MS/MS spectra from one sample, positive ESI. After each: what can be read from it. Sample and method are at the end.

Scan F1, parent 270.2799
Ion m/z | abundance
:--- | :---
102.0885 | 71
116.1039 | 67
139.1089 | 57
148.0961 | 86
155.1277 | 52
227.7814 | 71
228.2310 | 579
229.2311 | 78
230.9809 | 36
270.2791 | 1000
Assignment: Likely formula C17H35NO ([M+H]+, ion C17H36NO+). A better scan would help confirm this. RT 435 s.
Ranked candidates for C17H35NO [M+H]+: N-propyltetradecanamide, CCCCCCCCCCCCCC(=O)NCCC 0.07; N-(propan-2-yl)tetradecanamide, CCCCCCCCCCCCCC(=O)NC(C)C 0.03; none of these 0.90
Fragment ions: 228.2310: C14H30NO+ (loss of C3H6); 270.2791: C17H36NO+ (precursor)

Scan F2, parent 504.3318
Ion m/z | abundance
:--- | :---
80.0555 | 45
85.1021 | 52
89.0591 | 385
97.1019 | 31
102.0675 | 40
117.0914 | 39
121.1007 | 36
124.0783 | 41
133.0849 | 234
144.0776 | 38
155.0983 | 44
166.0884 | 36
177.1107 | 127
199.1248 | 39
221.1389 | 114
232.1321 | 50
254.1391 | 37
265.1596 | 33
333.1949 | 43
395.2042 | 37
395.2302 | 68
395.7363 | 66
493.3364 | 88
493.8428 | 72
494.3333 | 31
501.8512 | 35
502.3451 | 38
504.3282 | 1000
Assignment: Best ion formula, uncertain: C29H46NO6+. This spectrum alone may not be enough to confirm it. RT 420 s.
Fragment ions: 97.1019: C7H13+; 117.0914: C6H13O2+; 121.1007: C9H13+; 232.1321: C14H18NO2+; 254.1391: C13H20NO4+; 265.1596: C19H21O+; 333.1949: C19H27NO4+•; 395.2302: C21H33NO6+•; 504.3282: C29H46NO6+ (precursor)

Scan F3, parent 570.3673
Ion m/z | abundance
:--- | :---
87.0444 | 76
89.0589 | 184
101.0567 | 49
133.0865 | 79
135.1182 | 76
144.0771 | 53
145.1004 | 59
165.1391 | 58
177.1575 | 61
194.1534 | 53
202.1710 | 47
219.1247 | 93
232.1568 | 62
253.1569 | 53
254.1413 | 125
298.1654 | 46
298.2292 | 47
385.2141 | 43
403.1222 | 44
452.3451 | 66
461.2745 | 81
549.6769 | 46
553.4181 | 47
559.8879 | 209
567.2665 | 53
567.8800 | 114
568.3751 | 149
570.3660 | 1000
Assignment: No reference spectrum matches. No formula scored well. Small ions: 165.1391 C10H17N2+, 145.1004 C11H13+, 133.0865 C6H13O3+, 89.0589 C4H9O2+, 87.0444 C4H7O2+. Often a marker: 133.0865 (polyethylene glycol unit), 89.0589 (polyethylene glycol unit); isomers are possible. RT 419 s.

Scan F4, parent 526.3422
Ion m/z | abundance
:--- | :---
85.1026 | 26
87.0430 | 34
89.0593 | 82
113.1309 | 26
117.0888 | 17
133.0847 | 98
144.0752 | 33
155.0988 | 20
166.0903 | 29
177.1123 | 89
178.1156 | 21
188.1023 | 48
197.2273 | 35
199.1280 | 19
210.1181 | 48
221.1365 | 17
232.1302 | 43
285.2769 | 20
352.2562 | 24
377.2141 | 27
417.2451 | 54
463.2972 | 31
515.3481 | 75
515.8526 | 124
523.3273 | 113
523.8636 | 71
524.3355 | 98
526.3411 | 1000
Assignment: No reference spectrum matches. No formula scored well. Small ions: 89.0593 C4H9O2+, 87.0430 C4H7O2+. Often a marker: 89.0593 (polyethylene glycol unit); isomers are possible. RT 420 s.

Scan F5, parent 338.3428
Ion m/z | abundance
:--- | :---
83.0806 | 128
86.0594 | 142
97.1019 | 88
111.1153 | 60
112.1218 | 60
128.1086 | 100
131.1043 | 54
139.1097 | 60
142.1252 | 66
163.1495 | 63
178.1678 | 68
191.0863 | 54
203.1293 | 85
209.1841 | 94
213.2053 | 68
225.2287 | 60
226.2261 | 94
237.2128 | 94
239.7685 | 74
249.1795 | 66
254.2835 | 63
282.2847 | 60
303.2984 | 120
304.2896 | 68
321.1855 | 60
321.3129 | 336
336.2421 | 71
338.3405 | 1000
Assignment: Likely formula C22H43NO ([M+H]+, ion C22H44NO+). RT 423 s.

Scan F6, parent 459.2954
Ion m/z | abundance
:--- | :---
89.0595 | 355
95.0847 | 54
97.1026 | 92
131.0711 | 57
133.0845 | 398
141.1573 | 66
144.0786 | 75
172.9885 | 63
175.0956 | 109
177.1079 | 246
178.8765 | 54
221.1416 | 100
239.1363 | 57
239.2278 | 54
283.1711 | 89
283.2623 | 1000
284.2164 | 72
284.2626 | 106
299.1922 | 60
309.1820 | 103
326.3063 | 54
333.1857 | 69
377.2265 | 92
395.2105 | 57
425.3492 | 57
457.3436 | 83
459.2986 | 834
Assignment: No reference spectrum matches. No formula scored well. Precursor loses C6H8O6 to 283.2623. Small ions: 95.0847 C7H11+, 89.0595 C4H9O2+. Often a marker: 89.0595 (polyethylene glycol unit); isomers are possible. RT 441 s.

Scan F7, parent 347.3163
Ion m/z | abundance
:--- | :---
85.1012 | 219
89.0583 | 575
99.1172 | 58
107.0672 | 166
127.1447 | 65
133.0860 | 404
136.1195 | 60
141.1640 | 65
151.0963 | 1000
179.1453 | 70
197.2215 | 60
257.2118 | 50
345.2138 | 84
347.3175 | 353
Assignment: [M+H]+ of C20H42O4; a weak lead is 2-[2-(2-tetradecoxyethoxy)ethoxy]ethanol, CCCCCCCCCCCCCCOCCOCCOCCO or something close to it. Class: Organooxygen compounds. A better scan would help confirm this. RT 438 s.
Ranked candidates for C20H42O4 [M+H]+: 2-[2-(2-tetradecoxyethoxy)ethoxy]ethanol, CCCCCCCCCCCCCCOCCOCCOCCO 0.58; none of these 0.42
Fragment ions: 85.1012: C6H13+; 99.1172: C7H15+; 141.1640: C10H21+; 151.0963: C6H15O4+ (loss of C14H28); 347.3175: C20H43O4+ (precursor)

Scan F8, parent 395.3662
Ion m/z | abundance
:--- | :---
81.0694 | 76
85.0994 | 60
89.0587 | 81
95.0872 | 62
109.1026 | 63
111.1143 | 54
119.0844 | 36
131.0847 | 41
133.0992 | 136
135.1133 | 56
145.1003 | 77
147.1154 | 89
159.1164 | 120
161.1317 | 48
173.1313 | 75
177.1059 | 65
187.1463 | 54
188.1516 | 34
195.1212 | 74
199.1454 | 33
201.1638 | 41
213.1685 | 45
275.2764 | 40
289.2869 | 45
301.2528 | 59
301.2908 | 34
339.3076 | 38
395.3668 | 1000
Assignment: Best ion formula, uncertain: C29H47+. A better scan would help confirm this. RT 426 s.

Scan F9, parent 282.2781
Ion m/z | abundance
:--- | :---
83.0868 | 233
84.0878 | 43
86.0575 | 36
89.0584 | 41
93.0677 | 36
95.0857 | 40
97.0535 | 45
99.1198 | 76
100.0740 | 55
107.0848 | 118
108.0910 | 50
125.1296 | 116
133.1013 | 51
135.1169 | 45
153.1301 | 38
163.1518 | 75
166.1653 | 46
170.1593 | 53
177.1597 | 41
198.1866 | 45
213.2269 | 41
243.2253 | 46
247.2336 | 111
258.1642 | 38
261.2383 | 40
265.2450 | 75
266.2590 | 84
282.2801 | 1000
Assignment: Best ion formula, uncertain: C18H36NO+. RT 430 s.

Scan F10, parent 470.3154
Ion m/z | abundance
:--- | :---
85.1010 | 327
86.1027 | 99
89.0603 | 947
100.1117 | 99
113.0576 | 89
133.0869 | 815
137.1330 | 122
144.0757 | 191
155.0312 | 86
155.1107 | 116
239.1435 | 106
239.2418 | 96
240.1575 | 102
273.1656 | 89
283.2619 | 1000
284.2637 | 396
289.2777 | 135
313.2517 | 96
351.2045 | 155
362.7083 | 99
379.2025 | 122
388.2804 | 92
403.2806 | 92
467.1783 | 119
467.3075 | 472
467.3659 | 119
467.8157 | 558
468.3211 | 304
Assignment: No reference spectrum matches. No formula scored well. Small ions: 144.0757 C5H10N3O2+, 137.1330 C10H17+, 100.1117 C6H14N+, 89.0603 C4H9O2+, 85.1010 C6H13+. Often a marker: 89.0603 (polyethylene glycol unit); isomers are possible. RT 440 s.

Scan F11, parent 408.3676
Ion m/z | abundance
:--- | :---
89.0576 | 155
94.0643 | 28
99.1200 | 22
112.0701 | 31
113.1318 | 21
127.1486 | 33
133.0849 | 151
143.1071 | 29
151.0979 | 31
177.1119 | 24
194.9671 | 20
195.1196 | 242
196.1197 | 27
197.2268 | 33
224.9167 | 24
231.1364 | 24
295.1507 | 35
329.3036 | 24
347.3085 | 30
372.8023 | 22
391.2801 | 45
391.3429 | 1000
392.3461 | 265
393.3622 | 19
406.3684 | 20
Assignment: Best ion formula, uncertain: C22H50NO5+. A better scan would help confirm this. RT 437 s.
Ranked candidates for C22H46O5 [M+NH4]+: 2-[2-[2-(2-tetradecoxyethoxy)ethoxy]ethoxy]ethanol, CCCCCCCCCCCCCCOCCOCCOCCOCCO 0.24; none of these 0.76
Fragment ions: 391.3429: C22H47O5+ (loss of NH3)

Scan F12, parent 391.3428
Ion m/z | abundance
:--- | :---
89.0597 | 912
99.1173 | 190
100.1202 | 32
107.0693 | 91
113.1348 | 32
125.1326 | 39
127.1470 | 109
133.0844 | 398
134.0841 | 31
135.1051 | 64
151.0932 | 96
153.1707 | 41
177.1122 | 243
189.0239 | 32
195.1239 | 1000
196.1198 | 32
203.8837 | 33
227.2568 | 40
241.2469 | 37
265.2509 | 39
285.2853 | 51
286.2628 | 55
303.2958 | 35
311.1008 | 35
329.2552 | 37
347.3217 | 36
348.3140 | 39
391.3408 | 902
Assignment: Likely formula C22H46O5 ([M+H]+, ion C22H47O5+). A better scan would help confirm this. RT 437 s.
Ranked candidates for C22H46O5 [M+H]+: 2-[2-[2-(2-tetradecoxyethoxy)ethoxy]ethoxy]ethanol, CCCCCCCCCCCCCCOCCOCCOCCOCCO 0.29; 2-[2-[2-(2-tetradecan-6-yloxyethoxy)ethoxy]ethoxy]ethanol, CCCCCCCCC(CCCCC)OCCOCCOCCOCCO 0.04; none of these 0.67
Fragment ions: 99.1173: C7H15+; 107.0693: C4H11O3+; 127.1470: C9H19+; 391.3408: C22H47O5+ (precursor)

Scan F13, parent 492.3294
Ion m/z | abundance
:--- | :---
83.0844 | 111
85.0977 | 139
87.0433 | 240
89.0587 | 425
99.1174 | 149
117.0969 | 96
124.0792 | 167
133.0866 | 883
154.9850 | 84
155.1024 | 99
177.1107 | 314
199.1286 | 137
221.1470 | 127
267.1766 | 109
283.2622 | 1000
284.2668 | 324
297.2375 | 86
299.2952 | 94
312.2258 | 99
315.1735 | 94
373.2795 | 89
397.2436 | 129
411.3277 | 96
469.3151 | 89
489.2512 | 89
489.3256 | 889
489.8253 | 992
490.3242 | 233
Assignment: Best ion formula, uncertain: C28H46NO6+. A better scan would help confirm this. RT 439 s.
Fragment ions: 83.0844: C6H11+; 87.0433: C4H7O2+; 99.1174: C7H15+; 283.2622: C18H35O2+; 299.2952: C19H39O2+ (loss of C9H7NO4); 397.2436: C21H35NO6+•

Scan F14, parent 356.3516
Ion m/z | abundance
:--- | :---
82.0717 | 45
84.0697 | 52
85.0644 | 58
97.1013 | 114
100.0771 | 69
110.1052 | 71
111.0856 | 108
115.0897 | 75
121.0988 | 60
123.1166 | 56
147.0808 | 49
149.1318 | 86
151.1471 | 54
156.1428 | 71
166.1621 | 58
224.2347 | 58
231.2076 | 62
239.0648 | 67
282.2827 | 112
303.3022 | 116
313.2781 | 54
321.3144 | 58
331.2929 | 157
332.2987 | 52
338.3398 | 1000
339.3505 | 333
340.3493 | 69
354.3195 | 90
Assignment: Likely formula C22H45NO2 ([M+H]+, ion C22H46NO2+). RT 424 s.
Fragment ions: 85.0644: C5H9O+; 97.1013: C7H13+; 123.1166: C9H15+; 149.1318: C11H17+; 151.1471: C11H19+; 303.3022: C22H39+ (loss of 2 H2O + NH3); 321.3144: C22H41O+ (loss of H2O + NH3); 338.3398: C22H44NO+ (loss of H2O)

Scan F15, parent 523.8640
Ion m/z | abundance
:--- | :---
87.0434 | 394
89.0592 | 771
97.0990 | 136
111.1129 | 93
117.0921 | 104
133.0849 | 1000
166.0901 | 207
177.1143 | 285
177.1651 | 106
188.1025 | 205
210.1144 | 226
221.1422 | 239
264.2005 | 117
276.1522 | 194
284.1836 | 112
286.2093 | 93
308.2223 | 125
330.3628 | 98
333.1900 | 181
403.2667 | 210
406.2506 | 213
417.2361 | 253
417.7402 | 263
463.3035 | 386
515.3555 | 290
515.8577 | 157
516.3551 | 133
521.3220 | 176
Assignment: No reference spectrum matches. No formula scored well. Small ions: 89.0592 C4H9O2+, 87.0434 C4H7O2+. Often a marker: 89.0592 (polyethylene glycol unit); isomers are possible. RT 419 s.

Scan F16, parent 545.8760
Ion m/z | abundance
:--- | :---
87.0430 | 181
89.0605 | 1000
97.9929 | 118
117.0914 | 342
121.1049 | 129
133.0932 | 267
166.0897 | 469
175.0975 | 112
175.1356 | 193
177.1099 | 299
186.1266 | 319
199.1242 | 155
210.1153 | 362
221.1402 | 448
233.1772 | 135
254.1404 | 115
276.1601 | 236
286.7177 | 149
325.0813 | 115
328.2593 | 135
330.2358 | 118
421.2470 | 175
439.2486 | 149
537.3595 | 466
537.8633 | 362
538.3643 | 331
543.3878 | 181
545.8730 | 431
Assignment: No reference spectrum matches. No formula scored well. Small ions: 117.0914 C6H13O2+, 89.0605 C4H9O2+, 87.0430 C4H7O2+. Often a marker: 89.0605 (polyethylene glycol unit); isomers are possible. RT 419 s.

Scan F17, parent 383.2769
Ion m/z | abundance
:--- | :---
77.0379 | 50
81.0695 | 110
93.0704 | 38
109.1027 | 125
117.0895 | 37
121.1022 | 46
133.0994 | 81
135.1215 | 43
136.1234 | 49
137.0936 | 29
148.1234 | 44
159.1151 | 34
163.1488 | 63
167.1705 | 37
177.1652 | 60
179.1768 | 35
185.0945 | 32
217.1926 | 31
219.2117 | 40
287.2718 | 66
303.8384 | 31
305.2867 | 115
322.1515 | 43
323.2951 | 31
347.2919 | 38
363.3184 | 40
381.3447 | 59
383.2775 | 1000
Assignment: Best ion formula, uncertain: C22H39O5+. A better scan would help confirm this. RT 433 s.

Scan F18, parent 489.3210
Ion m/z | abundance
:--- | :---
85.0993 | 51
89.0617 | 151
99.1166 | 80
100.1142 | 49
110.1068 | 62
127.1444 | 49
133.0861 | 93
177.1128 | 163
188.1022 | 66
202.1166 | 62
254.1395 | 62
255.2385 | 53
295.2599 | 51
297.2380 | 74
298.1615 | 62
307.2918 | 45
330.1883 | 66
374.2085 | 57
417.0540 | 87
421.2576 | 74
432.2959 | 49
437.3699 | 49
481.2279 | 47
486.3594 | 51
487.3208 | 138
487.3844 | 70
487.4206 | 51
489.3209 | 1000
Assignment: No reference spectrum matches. No formula scored well. Precursor loses C5H8 to 421.2576. Small ions: 133.0861 C6H13O3+, 99.1166 C7H15+. Often a marker: 133.0861 (polyethylene glycol unit); isomers are possible. RT 441 s.

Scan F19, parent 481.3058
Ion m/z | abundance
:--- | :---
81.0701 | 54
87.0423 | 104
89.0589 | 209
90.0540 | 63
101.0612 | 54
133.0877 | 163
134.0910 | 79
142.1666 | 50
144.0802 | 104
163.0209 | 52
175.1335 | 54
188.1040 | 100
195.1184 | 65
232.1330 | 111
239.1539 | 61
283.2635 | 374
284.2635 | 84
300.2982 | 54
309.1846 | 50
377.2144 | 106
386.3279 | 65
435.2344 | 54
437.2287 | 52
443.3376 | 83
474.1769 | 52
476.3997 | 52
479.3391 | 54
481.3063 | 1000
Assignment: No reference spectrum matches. No formula scored well. Small ions: 144.0802 C10H10N+, 90.0540 C3H8NO2+, 89.0589 C4H9O2+, 81.0701 C6H9+. Often a marker: 89.0589 (polyethylene glycol unit); isomers are possible. RT 441 s.

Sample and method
Organism: Homo sapiens
MS platform: maXis
Study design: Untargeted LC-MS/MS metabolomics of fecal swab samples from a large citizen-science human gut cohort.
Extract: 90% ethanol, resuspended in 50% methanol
Clinical group: unhealthy (not otherwise specified)
Material: feces
Project: AmericanGut3K dataset
